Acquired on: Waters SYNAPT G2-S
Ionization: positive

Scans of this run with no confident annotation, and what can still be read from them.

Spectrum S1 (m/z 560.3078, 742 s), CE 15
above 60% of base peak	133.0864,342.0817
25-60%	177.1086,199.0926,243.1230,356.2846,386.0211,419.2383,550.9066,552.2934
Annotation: Likely multiply charged ion. This ion alone may not settle the call. The spectrum may be mixed.

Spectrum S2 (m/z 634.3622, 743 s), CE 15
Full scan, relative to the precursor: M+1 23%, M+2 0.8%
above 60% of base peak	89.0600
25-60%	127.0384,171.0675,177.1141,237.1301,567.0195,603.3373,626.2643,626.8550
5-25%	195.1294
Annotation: Likely multiply charged ion. This ion alone may not settle the call.

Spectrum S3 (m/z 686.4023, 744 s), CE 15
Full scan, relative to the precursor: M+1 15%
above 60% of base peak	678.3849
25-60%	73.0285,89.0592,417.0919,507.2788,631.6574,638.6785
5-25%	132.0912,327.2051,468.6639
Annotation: Likely multiply charged ion. This ion alone may not settle the call.

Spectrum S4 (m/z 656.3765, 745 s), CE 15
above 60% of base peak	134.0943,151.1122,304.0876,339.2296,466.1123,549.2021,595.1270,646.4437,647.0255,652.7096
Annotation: Likely multiply charged ion. This ion alone may not settle the call. The spectrum may be mixed.

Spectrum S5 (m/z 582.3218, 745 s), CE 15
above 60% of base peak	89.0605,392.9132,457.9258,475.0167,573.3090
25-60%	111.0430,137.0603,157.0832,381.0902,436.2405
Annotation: Likely multiply charged ion. This ion alone may not settle the call. The spectrum may be mixed.

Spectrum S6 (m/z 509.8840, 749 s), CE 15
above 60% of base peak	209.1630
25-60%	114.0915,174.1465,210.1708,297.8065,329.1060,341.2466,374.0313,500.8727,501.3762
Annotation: Likely multiply charged ion. This ion alone may not settle the call. The spectrum may be mixed.

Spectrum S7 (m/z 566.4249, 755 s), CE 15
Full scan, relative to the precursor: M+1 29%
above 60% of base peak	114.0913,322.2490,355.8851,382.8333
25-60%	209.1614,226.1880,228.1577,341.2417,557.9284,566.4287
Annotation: Likely multiply charged ion. This ion alone may not settle the call.

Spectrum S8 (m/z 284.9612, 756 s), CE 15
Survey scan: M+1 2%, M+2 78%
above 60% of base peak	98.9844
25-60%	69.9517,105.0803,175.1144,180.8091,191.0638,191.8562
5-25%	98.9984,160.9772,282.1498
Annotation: Best ion formula, uncertain: C6H13Cl3O4P+. Much of the strong signal is not assigned to this ion.

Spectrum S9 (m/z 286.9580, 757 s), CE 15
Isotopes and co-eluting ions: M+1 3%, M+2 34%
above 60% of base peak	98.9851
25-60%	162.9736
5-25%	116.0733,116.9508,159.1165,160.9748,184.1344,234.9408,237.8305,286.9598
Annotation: Best ion formula, uncertain: C6H13Cl3O4P+. What was isolated is the M+2 isotope of that ion.

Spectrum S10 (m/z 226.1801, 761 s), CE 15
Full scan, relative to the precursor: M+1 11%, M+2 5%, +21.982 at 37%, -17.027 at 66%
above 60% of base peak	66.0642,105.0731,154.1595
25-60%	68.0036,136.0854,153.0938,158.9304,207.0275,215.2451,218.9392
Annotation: Fragments with one fitting formula: 154.1595 C10H20N+.

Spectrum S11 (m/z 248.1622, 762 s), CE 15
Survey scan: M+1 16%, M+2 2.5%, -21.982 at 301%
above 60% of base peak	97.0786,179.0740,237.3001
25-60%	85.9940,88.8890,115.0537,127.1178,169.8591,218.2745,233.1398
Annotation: Unassigned.

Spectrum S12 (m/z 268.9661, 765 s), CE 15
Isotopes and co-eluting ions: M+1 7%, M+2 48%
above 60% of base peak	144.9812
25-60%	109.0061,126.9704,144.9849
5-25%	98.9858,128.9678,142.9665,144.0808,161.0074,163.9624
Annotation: Not annotated.

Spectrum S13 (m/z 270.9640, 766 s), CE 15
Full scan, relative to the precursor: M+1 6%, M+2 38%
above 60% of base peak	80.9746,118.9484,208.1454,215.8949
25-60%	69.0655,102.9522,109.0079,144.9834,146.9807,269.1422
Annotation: Unknown.

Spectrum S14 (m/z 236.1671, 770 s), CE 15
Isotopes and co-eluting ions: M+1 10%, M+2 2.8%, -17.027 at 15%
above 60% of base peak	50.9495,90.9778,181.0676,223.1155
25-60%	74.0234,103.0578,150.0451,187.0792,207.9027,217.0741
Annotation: Unknown.

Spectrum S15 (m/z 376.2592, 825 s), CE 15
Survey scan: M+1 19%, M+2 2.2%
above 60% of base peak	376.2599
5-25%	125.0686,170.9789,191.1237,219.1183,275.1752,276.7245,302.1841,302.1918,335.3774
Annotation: Best ion formula, uncertain: C21H34N3O3+. This spectrum alone may not be enough to confirm it.

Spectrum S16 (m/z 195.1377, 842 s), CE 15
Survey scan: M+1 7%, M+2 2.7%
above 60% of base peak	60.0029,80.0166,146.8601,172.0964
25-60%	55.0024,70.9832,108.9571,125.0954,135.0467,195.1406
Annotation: Best ion formula, uncertain: C12H19O2+. This spectrum alone may not be enough to confirm it. Much of the strong signal is not assigned to this ion.

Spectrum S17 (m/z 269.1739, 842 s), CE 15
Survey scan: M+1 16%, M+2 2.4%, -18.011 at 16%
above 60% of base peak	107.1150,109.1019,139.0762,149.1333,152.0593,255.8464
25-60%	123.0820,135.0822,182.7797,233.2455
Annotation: Fragments with one fitting formula: 149.1333 C11H17+, 109.1019 C8H13+.

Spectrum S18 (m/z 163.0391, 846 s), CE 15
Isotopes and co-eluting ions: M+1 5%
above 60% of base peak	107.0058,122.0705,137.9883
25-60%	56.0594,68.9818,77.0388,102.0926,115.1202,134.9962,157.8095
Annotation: Mass differences fit C3H2O3 to 77.0388.

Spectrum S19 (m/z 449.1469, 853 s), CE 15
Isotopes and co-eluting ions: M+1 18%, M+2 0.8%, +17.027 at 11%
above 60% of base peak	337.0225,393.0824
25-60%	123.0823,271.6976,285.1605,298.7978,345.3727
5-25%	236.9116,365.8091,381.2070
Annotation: Mass differences fit C4H8 to 393.0824.

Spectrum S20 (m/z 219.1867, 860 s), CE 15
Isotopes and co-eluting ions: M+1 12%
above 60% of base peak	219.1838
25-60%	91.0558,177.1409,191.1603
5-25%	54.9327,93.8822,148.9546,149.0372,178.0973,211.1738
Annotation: Mass differences fit C3H6 to 177.1409.

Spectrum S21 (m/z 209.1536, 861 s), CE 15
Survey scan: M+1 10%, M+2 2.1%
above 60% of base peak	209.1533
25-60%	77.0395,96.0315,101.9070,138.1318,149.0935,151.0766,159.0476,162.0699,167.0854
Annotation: Best ion formula, uncertain: C13H21O2+. This spectrum alone may not be enough to confirm it. Much of the strong signal is not assigned to this ion.

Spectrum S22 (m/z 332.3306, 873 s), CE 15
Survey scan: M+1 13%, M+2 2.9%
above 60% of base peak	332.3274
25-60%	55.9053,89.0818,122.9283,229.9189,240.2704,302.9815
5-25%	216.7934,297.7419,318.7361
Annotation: Best ion formula, uncertain: C23H42N+. This scan alone may not settle the call. Much of the strong signal is not assigned to this ion.

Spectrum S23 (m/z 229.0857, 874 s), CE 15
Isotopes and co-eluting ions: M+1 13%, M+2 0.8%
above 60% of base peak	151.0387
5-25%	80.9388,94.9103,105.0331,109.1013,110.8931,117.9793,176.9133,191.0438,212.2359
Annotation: Best ion formula, uncertain: C14H13O3+.

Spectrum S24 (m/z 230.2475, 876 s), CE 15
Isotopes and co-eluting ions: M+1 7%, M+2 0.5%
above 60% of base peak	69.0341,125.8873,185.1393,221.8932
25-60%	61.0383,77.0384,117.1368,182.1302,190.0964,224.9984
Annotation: Best ion formula, uncertain: C14H32NO+. Much of the strong signal is not assigned to this ion.

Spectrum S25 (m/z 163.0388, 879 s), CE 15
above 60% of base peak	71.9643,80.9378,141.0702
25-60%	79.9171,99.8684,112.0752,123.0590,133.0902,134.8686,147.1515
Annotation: Ion formula C9H7O3+; adduct and structure open. This scan alone may not settle the call. Much of the strong signal is not assigned to this ion.

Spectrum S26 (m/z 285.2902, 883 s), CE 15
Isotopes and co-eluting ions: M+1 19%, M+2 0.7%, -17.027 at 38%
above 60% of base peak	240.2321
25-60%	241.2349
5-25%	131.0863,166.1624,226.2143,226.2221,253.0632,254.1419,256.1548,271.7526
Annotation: Best ion formula, uncertain: C17H37N2O+.
Peak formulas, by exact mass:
  m/z 226.2143 C14H28NO+ (loss of C3H9N)
  m/z 240.2321 C15H30NO+ (loss of C2H7N)
Possible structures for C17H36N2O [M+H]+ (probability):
  N-[2-(dimethylamino)ethyl]tridecanamide, CCCCCCCCCCCCC(=O)NCCN(C)C 0.08
  N-[3-(Dimethylamino)propyl]dodecanamide, CCCCCCCCCCCC(=O)NCCCN(C)C 0.07
  other 0.85

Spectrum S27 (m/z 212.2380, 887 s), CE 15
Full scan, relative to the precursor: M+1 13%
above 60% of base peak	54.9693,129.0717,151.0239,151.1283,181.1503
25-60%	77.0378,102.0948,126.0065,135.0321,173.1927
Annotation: Best ion formula, uncertain: C14H30N+. This ion alone may not settle the call. Much of the strong signal is not assigned to this ion.

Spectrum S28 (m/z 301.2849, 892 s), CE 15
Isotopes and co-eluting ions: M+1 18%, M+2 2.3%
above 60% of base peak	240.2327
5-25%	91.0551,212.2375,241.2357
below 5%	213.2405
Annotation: Likely lauramidopropyl dimethylamine oxide, CCCCCCCCCCCC(=O)NCCC[N+](C)(C)[O-] or a close isomer (C17H36N2O2, [M+H]+). Likely class: Fatty Acyls.
Peak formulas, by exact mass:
  m/z 91.0551 C7H7+
  m/z 212.2375 C14H30N+ (loss of C3H7NO2)
  m/z 240.2327 C15H30NO+ (loss of C2H7NO)
Possible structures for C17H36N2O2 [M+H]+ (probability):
  lauramidopropyl dimethylamine oxide, CCCCCCCCCCCC(=O)NCCC[N+](C)(C)[O-] 0.74
  other 0.26

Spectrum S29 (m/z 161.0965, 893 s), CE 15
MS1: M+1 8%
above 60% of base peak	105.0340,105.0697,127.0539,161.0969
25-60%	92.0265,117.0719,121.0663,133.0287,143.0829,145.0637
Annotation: Best ion formula, uncertain: C11H13O+.
Peak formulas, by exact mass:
  m/z 105.0340 C7H5O+ (loss of C4H8)
  m/z 105.0697 C8H9+ (loss of C3H4O)
  m/z 127.0539 C10H7+ (loss of CH6O)
  m/z 145.0637 C10H9O+ (loss of CH4)
  m/z 161.0969 C11H13O+ (precursor)

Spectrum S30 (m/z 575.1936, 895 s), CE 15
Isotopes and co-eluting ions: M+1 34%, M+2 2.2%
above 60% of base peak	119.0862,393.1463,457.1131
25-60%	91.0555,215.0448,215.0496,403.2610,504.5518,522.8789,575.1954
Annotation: Unassigned.

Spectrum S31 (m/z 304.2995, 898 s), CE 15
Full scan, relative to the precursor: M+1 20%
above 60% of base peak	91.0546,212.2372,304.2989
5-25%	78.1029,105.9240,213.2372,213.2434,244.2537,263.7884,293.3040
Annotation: Tentatively Benzododecinium, CCCCCCCCCCCC[N+](C)(C)Cc1ccccc1 or a related isomer (C21H38N, [M]+). Likely class: Benzene and substituted derivatives.
Peak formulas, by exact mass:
  m/z 91.0546 C7H7+
  m/z 212.2372 C14H30N+ (loss of C7H8)
  m/z 304.2989 C21H38N+ (precursor)
Possible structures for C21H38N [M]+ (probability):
  Benzododecinium, CCCCCCCCCCCC[N+](C)(C)Cc1ccccc1 0.62
  benzyl-butyl-methyl-nonylazanium, CCCCCCCCC[N+](C)(CCCC)Cc1ccccc1 0.04
  other 0.34

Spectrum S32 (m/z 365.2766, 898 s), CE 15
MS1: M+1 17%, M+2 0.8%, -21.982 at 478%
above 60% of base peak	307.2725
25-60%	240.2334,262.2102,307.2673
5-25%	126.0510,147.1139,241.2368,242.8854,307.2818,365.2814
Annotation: Tentatively Lauramidopropyl betaine, CCCCCCCCCCCC(=O)NCCC[N+](C)(C)CC(=O)[O-] or a related isomer (C19H38N2O3, [M+Na]+).
Peak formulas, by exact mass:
  m/z 126.0510 C4H9NNaO2+
  m/z 240.2334 C15H30NO+ (loss of C4H8NNaO2)
  m/z 262.2102 C15H29NNaO+ (loss of C4H9NO2)
  m/z 307.2673 C17H36N2NaO+ (loss of C2H2O2)
Possible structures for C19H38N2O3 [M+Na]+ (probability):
  Lauramidopropyl betaine, CCCCCCCCCCCC(=O)NCCC[N+](C)(C)CC(=O)[O-] 0.32
  other 0.68

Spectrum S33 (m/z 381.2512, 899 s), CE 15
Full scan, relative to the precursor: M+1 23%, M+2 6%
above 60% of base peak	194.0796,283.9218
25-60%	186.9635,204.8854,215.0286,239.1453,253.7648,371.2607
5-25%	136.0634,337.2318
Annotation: Best ion formula, uncertain: C19H38KN2O3+. This ion alone may not settle the call. Much of the strong signal is not assigned to this ion.

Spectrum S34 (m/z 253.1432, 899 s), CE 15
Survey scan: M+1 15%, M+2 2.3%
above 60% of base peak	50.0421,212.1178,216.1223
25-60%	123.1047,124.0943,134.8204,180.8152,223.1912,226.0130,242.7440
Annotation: No annotation.
